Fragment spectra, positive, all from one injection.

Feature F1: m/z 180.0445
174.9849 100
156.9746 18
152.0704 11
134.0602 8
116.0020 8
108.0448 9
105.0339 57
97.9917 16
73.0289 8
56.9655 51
Low-mass fragments fit 73.0289 C3H5O2+. No formula scored well. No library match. tR 151 s.

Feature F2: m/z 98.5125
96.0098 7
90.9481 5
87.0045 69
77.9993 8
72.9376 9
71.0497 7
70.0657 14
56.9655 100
No formula scored well. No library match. tR 153 s.

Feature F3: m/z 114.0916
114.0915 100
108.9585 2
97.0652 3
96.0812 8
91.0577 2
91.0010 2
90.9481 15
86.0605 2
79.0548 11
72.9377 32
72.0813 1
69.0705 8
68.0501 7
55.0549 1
C6H12NO+; most likely C6H11NO as [M+H]+. No structure assigned. tR 154 s.

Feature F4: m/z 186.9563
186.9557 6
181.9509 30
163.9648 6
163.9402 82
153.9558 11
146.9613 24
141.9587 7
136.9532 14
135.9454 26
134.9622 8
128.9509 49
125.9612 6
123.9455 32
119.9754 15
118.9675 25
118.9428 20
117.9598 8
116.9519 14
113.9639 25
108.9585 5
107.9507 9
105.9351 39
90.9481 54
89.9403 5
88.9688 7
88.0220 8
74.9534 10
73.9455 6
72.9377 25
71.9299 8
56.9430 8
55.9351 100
Reads as inorganic or metal-containing ion. tR 155 s.

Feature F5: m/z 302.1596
302.1595 100 C14H24NO6+ (precursor)
170.1174 44 C9H16NO2+
124.1122 45
123.0804 4 C8H11O+
115.0391 10 C5H7O3+
114.0551 4
109.0650 5 C7H9O+
107.0858 54 C8H11+
105.0701 9 C8H9+
95.0859 19 C7H11+
93.0703 4 C7H9+
91.0545 13 C7H7+
87.0445 3 C4H7O2+
85.0288 3 C4H5O2+
82.0656 36
81.0704 19 C6H9+
79.0548 69 C6H7+
68.0501 21
67.0549 6 C5H7+
65.0392 4 C5H5+
58.0659 11
56.0502 4
Ion formula probably C14H24NO6+. This spectrum alone may not be enough to confirm it. tR 155 s.

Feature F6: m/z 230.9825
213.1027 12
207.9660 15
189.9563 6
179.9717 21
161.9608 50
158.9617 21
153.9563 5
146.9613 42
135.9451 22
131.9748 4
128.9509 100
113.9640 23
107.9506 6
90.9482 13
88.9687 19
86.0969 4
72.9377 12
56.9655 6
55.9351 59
Reads as inorganic or metal-containing ion. tR 156 s.

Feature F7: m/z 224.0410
200.9724 4
176.0375 11 C6H10NO3S+ (loss of CH4S)
155.9747 5
134.0271 100 C4H8NO2S+ (loss of C3H6OS)
130.0322 10 C5H8NOS+ (loss of C2H6O2S)
88.0220 85 C3H6NS+
61.0114 43 C2H5S+
C7H14NO3S2+; most likely C7H13NO3S2 as [M+H]+. No structure assigned. Class: Carboxylic acids and derivatives. tR 156 s.
Structure candidates for C7H13NO3S2 [M+H]+, most likely first: 2-acetamido-3-(methylsulfanylmethylsulfanyl)propanoic acid, CSCSCC(NC(C)=O)C(=O)O: 0.45; none of these: 0.55

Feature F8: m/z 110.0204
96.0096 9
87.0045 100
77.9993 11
Reads as magnesium adduct ion (MgC2H4N3O+). This scan alone may not settle the call. tR 157 s.

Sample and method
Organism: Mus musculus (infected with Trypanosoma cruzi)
Mass spectrometer: Q Exactive
Preparation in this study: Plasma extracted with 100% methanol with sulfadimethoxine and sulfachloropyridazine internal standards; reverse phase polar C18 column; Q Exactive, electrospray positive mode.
Run details: treatment: carnitine; method: polar C18, positive mode, Q Exactive; material: blood plasma; latitude and longitude as deposited: 35.19 N, 97.44 W; extract: methanol (100%); health: acute Chagas disease
Project: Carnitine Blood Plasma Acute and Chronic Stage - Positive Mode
